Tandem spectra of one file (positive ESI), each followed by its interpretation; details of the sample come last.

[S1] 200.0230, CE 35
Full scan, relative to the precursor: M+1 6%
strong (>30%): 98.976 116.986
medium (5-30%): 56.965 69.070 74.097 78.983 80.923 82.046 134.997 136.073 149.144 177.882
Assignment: Likely inorganic or metal-containing ion. Observed at 18.7 min.

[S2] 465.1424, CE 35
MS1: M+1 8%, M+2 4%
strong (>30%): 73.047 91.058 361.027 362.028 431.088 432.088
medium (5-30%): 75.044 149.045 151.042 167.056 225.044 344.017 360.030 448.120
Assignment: Likely metal adduct ion. Observed at 18.7 min.

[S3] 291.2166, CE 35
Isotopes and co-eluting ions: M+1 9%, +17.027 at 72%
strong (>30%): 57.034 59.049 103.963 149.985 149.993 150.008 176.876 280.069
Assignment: Ion formula probably C15H31O5+. A better scan would help confirm this. Some main peaks are unassigned, so the spectrum may be mixed. Observed at 18.7 min.

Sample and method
Species: Vibrio cholerae
Instrument: Thermo Fusion Orbitrap
Sample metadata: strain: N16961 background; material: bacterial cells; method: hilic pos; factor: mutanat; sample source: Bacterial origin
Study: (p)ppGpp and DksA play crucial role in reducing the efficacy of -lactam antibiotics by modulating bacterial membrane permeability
